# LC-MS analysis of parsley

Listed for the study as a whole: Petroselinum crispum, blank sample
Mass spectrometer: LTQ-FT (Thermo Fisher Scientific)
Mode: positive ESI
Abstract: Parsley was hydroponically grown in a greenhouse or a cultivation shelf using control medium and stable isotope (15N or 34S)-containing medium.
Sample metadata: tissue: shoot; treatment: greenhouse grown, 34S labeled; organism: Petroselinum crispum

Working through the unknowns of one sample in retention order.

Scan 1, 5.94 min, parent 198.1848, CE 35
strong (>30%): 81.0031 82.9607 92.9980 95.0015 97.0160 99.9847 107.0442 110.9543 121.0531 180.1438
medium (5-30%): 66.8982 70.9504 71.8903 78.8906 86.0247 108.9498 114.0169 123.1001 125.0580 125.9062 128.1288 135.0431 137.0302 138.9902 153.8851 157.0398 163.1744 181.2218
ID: Tentative composition C12H24NO+. Much of the strong signal is not assigned to this ion.

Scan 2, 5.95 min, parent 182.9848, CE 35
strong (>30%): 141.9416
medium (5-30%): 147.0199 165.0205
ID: Likely inorganic or metal-containing ion. The spectrum may be mixed.

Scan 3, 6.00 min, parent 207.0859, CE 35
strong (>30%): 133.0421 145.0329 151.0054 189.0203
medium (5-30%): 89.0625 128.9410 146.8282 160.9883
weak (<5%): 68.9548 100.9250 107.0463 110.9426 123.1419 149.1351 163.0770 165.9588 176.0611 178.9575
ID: Composition C8H15O6+; not identified further. This scan alone may not settle the call. Much of the strong signal is not assigned to this ion. The spectrum may be mixed.

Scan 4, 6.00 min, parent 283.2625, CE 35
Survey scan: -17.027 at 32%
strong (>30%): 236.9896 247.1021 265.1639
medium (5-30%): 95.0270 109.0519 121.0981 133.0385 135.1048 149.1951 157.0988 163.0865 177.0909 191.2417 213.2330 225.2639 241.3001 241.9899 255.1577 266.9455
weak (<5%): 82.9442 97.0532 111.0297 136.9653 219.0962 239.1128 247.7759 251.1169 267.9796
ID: Composition C18H35O2+; not identified further. This scan alone may not settle the call. Much of the strong signal is not assigned to this ion.

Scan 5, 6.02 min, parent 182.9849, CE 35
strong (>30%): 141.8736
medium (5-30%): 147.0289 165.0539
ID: Likely inorganic or metal-containing ion. This scan alone may not settle the call. The spectrum may be mixed.

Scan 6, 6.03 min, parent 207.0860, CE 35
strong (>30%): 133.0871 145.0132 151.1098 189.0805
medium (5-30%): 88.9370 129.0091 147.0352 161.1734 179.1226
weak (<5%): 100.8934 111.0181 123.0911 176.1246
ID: Composition C8H15O6+; not identified further. This scan alone may not settle the call. Much of the strong signal is not assigned to this ion. The spectrum may be mixed.

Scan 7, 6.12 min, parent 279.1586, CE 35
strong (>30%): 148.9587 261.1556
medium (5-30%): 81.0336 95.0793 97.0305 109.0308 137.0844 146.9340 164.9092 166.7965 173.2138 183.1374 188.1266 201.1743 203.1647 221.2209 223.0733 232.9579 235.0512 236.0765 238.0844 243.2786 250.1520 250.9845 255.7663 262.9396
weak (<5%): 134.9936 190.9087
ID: Tentative composition C16H23O4+. Much of the strong signal is not assigned to this ion.

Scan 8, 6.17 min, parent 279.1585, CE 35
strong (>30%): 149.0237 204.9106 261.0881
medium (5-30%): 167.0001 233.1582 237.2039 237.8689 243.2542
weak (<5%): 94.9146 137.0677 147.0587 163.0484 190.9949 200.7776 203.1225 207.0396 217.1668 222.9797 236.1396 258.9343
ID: Tentative composition C16H23O4+. Much of the strong signal is not assigned to this ion.

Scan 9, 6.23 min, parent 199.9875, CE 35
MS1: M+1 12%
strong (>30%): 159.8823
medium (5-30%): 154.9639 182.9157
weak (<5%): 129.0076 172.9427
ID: Likely inorganic or metal-containing ion.

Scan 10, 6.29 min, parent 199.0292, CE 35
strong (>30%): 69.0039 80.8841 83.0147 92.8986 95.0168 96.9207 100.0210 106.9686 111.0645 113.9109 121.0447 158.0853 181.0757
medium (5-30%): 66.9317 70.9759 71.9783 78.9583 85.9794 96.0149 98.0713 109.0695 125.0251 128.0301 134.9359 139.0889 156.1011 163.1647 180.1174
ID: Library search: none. No confident formula.

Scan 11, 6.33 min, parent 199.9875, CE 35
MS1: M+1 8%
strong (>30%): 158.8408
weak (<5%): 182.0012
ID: Likely inorganic or metal-containing ion.

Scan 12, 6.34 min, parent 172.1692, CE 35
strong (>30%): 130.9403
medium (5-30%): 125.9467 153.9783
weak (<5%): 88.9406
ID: Tentative composition C10H22NO+. Much of the strong signal is not assigned to this ion.

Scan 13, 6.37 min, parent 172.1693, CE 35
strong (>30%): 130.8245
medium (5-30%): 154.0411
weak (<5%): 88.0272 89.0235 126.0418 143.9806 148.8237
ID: Tentative composition C10H22NO+. This scan alone may not settle the call. Much of the strong signal is not assigned to this ion. The spectrum may be mixed.

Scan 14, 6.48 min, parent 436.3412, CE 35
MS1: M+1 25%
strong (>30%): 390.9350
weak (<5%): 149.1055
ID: Tentative composition C26H46NO4+. This scan alone may not settle the call. Much of the strong signal is not assigned to this ion.

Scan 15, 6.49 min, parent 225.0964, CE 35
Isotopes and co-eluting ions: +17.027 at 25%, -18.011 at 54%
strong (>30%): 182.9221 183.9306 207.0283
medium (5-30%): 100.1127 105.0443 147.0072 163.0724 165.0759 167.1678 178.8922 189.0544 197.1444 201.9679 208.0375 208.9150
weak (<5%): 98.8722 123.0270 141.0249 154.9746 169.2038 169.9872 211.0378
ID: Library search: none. No confident formula. Losses from the precursor: C2H4O2 to 165.0759.

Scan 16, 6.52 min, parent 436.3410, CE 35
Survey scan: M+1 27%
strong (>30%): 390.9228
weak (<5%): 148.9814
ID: Tentative composition C26H46NO4+. This scan alone may not settle the call. Much of the strong signal is not assigned to this ion.

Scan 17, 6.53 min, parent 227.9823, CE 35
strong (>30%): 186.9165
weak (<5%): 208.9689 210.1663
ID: Likely inorganic or metal-containing ion.

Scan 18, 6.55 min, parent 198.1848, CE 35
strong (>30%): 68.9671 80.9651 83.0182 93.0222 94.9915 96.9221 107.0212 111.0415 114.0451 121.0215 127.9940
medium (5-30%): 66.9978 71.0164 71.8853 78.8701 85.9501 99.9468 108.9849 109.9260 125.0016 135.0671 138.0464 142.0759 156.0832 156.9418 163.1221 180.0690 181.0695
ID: Tentative composition C12H24NO+. Much of the strong signal is not assigned to this ion. The spectrum may be mixed.

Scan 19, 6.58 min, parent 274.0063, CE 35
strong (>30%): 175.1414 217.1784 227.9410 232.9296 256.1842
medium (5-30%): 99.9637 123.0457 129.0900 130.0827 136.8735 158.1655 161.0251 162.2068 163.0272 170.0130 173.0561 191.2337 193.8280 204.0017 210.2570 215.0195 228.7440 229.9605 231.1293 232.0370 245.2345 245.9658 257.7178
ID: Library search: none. No confident formula. The spectrum may be mixed.
